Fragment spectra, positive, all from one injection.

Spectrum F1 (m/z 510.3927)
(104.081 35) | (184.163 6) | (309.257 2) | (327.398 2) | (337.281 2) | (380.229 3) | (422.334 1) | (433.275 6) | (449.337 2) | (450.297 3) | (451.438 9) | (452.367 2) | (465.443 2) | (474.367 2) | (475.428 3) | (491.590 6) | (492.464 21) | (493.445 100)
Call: Ion formula probably C26H57NO6P+. This scan alone may not settle the call. Some main peaks are unassigned, so the spectrum may be mixed. RT = 600 s

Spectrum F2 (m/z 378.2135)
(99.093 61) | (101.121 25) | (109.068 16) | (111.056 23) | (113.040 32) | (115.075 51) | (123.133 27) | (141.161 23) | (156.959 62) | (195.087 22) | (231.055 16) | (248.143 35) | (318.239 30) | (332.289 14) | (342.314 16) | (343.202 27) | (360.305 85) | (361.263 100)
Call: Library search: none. No confident formula. Small ions: 111.056 C5H7N2O+. RT = 588 s

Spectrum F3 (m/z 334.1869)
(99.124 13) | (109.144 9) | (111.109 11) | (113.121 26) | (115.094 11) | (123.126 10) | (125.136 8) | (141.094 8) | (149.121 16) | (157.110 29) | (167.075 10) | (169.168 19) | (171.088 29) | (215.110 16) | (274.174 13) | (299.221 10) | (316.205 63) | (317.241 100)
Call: Composition C15H28NO7+; not identified further. This scan alone may not settle the call. Some main peaks are unassigned, so the spectrum may be mixed. RT = 589 s

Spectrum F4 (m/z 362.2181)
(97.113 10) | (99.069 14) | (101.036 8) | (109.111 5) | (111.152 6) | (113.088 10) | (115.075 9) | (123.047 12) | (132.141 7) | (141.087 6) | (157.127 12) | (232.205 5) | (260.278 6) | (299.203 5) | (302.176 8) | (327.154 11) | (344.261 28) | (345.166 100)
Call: Composition C17H32NO7+; not identified further. This scan alone may not settle the call. Some main peaks are unassigned, so the spectrum may be mixed. RT = 607 s

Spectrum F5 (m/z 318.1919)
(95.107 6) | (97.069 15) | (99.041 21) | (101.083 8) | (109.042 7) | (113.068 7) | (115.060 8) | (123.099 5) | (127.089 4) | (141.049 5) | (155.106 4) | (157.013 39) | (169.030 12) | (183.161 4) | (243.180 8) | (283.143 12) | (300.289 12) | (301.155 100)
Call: Composition C15H28NO6+; not identified further. This scan alone may not settle the call. Some main peaks are unassigned, so the spectrum may be mixed. RT = 598 s

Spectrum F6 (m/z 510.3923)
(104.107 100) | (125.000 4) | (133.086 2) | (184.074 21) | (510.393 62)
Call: Probably LPC O-18:0, C26H56NO6P, as [M+H]+. Confidence 0.75. RT = 608 s.
Peaks: m/z 104.107 C5H14NO+; m/z 125.000 C2H6O4P+; m/z 184.074 C5H15NO4P+; m/z 510.393 C26H57NO6P+ (precursor)

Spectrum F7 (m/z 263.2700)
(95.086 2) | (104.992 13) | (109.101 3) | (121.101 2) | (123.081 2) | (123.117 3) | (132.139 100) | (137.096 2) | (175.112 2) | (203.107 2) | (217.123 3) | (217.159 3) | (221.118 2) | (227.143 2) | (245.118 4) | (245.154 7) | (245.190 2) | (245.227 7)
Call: Ion formula probably C14H35N2O2+. Confidence 0.74. RT = 619 s.
Peaks: m/z 132.139 C7H18NO+

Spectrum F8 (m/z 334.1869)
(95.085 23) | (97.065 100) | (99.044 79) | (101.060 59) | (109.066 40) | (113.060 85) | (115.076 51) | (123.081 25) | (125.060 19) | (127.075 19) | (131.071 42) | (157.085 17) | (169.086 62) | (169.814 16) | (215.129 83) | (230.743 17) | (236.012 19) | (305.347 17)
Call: Likely formula C15H24O7 ([M+NH4]+, ion C15H28NO7+). This scan alone may not settle the call. Confidence 0.75. RT = 588 s.
Peaks: m/z 95.085 C7H11+; m/z 97.065 C6H9O+; m/z 99.044 C5H7O2+; m/z 101.060 C5H9O2+; m/z 109.066 C7H9O+; m/z 113.060 C6H9O2+; m/z 115.076 C6H11O2+; m/z 123.081 C8H11O+; m/z 125.060 C7H9O2+; m/z 127.075 C7H11O2+; m/z 131.071 C6H11O3+; m/z 157.085 C8H13O3+; m/z 169.086 C9H13O3+; m/z 215.129 C11H19O4+

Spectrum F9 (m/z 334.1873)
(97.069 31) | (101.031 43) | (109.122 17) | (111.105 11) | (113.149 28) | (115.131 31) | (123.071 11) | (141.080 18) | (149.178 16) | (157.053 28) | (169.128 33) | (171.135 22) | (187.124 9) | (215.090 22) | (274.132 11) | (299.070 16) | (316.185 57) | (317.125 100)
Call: Ion formula probably C15H28NO7+. This scan alone may not settle the call. Some main peaks are unassigned, so the spectrum may be mixed. RT = 597 s

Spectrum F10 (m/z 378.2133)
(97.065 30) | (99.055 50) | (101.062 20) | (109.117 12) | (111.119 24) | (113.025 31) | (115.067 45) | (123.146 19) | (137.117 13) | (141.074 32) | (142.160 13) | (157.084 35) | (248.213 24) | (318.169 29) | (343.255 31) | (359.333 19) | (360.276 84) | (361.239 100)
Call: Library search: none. No confident formula. Small ions: 99.055 C4H7N2O+, 97.065 C6H9O+. RT = 614 s

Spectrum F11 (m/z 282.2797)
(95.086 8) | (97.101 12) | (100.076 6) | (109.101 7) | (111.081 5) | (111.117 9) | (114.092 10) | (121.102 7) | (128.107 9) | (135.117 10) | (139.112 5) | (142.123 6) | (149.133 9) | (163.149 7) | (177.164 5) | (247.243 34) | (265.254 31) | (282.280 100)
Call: A weak lead: FA 18:1 amide, C18H35NO, [M+H]+. Confidence 0.53. RT = 591 s.
Peaks: m/z 95.086 C7H11+; m/z 97.101 C7H13+; m/z 100.076 C5H10NO+; m/z 109.101 C8H13+; m/z 111.081 C7H11O+; m/z 111.117 C8H15+; m/z 114.092 C6H12NO+; m/z 121.102 C9H13+; m/z 128.107 C7H14NO+; m/z 135.117 C10H15+; m/z 139.112 C9H15O+; m/z 142.123 C8H16NO+; m/z 149.133 C11H17+; m/z 247.243 C18H31+ loss of H2O + NH3; m/z 265.254 C18H33O+ loss of NH3; m/z 282.280 C18H36NO+ (precursor)

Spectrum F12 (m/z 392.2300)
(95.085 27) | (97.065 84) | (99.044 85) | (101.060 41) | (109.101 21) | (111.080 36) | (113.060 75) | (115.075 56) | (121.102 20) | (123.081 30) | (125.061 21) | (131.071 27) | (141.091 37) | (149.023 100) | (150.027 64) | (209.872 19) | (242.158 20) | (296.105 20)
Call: Ion formula probably C18H34NO8+. This scan alone may not settle the call. Confidence 0.64. RT = 620 s.
Peaks: m/z 95.085 C7H11+; m/z 97.065 C6H9O+; m/z 99.044 C5H7O2+; m/z 101.060 C5H9O2+; m/z 109.101 C8H13+; m/z 111.080 C7H11O+; m/z 113.060 C6H9O2+; m/z 115.075 C6H11O2+; m/z 121.102 C9H13+; m/z 123.081 C8H11O+; m/z 131.071 C6H11O3+; m/z 141.091 C8H13O2+; m/z 149.023 C8H5O3+

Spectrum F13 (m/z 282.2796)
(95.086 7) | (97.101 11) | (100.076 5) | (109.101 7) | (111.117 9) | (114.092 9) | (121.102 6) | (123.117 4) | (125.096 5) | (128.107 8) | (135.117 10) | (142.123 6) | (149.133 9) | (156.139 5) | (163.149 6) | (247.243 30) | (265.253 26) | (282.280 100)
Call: A weak lead: FA 18:1 amide, C18H35NO, [M+H]+. Confidence 0.50. RT = 616 s.
Peaks: m/z 95.086 C7H11+; m/z 97.101 C7H13+; m/z 100.076 C5H10NO+; m/z 109.101 C8H13+; m/z 111.117 C8H15+; m/z 114.092 C6H12NO+; m/z 121.102 C9H13+; m/z 123.117 C9H15+; m/z 125.096 C8H13O+; m/z 128.107 C7H14NO+; m/z 135.117 C10H15+; m/z 142.123 C8H16NO+; m/z 149.133 C11H17+; m/z 156.139 C9H18NO+; m/z 247.243 C18H31+ loss of H2O + NH3; m/z 265.253 C18H33O+ loss of NH3; m/z 282.280 C18H36NO+ (precursor)

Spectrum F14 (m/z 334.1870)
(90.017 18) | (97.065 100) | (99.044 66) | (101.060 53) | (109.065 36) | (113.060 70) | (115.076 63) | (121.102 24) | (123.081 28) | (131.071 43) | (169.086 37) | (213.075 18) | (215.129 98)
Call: Likely formula C15H24O7 ([M+NH4]+, ion C15H28NO7+). This scan alone may not settle the call. Confidence 0.75. RT = 614 s.
Peaks: m/z 97.065 C6H9O+; m/z 99.044 C5H7O2+; m/z 101.060 C5H9O2+; m/z 109.065 C7H9O+; m/z 113.060 C6H9O2+; m/z 115.076 C6H11O2+; m/z 121.102 C9H13+; m/z 123.081 C8H11O+; m/z 131.071 C6H11O3+; m/z 169.086 C9H13O3+; m/z 215.129 C11H19O4+

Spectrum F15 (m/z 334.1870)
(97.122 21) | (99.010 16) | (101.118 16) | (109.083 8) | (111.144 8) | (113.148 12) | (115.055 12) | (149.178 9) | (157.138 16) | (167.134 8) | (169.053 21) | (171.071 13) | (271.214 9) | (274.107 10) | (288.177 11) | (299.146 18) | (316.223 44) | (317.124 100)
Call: Composition C15H28NO7+; not identified further. This scan alone may not settle the call. Some main peaks are unassigned, so the spectrum may be mixed. RT = 615 s

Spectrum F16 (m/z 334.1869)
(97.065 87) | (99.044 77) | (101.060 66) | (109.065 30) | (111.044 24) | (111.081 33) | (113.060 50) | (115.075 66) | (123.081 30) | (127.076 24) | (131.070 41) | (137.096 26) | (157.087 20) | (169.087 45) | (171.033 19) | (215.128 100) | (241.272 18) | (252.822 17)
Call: Likely formula C15H24O7 ([M+NH4]+, ion C15H28NO7+). This scan alone may not settle the call. Confidence 0.75. RT = 606 s.
Peaks: m/z 97.065 C6H9O+; m/z 99.044 C5H7O2+; m/z 101.060 C5H9O2+; m/z 109.065 C7H9O+; m/z 111.044 C6H7O2+; m/z 111.081 C7H11O+; m/z 113.060 C6H9O2+; m/z 115.075 C6H11O2+; m/z 123.081 C8H11O+; m/z 127.076 C7H11O2+; m/z 131.070 C6H11O3+; m/z 137.096 C9H13O+; m/z 169.087 C9H13O3+; m/z 215.128 C11H19O4+

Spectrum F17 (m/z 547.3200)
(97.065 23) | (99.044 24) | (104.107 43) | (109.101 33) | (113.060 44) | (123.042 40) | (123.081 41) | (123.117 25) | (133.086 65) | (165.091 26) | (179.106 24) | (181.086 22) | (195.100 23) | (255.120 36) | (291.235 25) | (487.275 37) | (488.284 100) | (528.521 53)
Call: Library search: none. No confident formula. Small ions: 133.086 C6H13O3+, 123.117 C9H15+, 123.081 C8H11O+, 113.060 C6H9O2+, 109.101 C8H13+, 104.107 C5H14NO+, 99.044 C5H7O2+. Commonly read as 133.086 (polyethylene glycol unit), 104.107 (choline), though other structures fit. RT = 589 s

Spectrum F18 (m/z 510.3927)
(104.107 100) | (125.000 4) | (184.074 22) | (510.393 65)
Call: Probably LPC O-18:0, C26H56NO6P, as [M+H]+. Confidence 0.76. RT = 599 s.
Peaks: m/z 104.107 C5H14NO+; m/z 184.074 C5H15NO4P+; m/z 510.393 C26H57NO6P+ (precursor)

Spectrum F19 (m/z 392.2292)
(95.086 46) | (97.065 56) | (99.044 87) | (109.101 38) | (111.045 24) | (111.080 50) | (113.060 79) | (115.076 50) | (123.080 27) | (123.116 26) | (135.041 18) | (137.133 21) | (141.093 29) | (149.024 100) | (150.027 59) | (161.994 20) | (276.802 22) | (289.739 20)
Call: Ion formula probably C18H34NO8+. This scan alone may not settle the call. Confidence 0.61. RT = 590 s.
Peaks: m/z 95.086 C7H11+; m/z 97.065 C6H9O+; m/z 99.044 C5H7O2+; m/z 109.101 C8H13+; m/z 111.045 C6H7O2+; m/z 111.080 C7H11O+; m/z 113.060 C6H9O2+; m/z 115.076 C6H11O2+; m/z 123.080 C8H11O+; m/z 123.116 C9H15+; m/z 137.133 C10H17+; m/z 149.024 C8H5O3+

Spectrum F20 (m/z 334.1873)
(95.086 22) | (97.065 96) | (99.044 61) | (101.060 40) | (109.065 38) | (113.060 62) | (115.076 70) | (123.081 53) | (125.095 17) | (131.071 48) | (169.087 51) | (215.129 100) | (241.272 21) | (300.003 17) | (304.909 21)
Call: Likely formula C15H24O7 ([M+NH4]+, ion C15H28NO7+). This scan alone may not settle the call. Confidence 0.71. RT = 596 s.
Peaks: m/z 95.086 C7H11+; m/z 97.065 C6H9O+; m/z 99.044 C5H7O2+; m/z 101.060 C5H9O2+; m/z 109.065 C7H9O+; m/z 113.060 C6H9O2+; m/z 115.076 C6H11O2+; m/z 123.081 C8H11O+; m/z 131.071 C6H11O3+; m/z 169.087 C9H13O3+; m/z 215.129 C11H19O4+

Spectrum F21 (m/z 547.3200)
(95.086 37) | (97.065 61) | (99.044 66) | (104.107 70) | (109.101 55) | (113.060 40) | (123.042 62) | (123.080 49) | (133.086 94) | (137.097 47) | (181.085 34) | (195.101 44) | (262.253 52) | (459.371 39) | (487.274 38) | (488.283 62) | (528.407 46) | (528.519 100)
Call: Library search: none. No confident formula. Small ions: 133.086 C6H13O3+, 113.060 C6H9O2+, 109.101 C8H13+, 104.107 C5H14NO+, 95.086 C7H11+. Commonly read as 133.086 (polyethylene glycol unit), 104.107 (choline), though other structures fit. RT = 602 s

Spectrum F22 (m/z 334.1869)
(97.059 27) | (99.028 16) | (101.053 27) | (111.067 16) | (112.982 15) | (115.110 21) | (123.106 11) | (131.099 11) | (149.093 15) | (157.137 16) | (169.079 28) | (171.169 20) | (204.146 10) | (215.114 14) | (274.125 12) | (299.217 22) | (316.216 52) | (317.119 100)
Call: Composition C15H28NO7+; not identified further. This scan alone may not settle the call. Some main peaks are unassigned, so the spectrum may be mixed. RT = 607 s

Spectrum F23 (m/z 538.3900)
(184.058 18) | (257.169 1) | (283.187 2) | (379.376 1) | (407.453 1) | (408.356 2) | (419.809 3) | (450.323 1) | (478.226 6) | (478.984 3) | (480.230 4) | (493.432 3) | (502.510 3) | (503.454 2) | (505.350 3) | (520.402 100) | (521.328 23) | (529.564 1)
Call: Composition C27H57NO7P+; not identified further. This scan alone may not settle the call. Some main peaks are unassigned, so the spectrum may be mixed. RT = 612 s

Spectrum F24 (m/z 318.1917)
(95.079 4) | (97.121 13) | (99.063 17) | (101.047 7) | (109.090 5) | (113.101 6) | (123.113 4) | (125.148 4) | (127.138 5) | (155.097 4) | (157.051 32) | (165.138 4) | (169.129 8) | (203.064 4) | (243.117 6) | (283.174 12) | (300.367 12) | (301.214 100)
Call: Composition C15H28NO6+; not identified further. This scan alone may not settle the call. Some main peaks are unassigned, so the spectrum may be mixed. RT = 611 s

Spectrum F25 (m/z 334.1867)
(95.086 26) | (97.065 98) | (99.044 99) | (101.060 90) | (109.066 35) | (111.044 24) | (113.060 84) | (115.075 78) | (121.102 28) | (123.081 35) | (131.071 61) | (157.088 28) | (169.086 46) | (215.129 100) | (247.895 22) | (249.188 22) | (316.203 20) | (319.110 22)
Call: Ion formula probably C15H28NO7+. This spectrum alone may not be enough to confirm it. Confidence 0.80. RT = 623 s.
Peaks: m/z 95.086 C7H11+; m/z 97.065 C6H9O+; m/z 99.044 C5H7O2+; m/z 101.060 C5H9O2+; m/z 109.066 C7H9O+; m/z 111.044 C6H7O2+; m/z 113.060 C6H9O2+; m/z 115.075 C6H11O2+; m/z 121.102 C9H13+; m/z 123.081 C8H11O+; m/z 131.071 C6H11O3+; m/z 169.086 C9H13O3+; m/z 215.129 C11H19O4+

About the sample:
Species: Homo sapiens
MS platform: LTQ Velos ETD
This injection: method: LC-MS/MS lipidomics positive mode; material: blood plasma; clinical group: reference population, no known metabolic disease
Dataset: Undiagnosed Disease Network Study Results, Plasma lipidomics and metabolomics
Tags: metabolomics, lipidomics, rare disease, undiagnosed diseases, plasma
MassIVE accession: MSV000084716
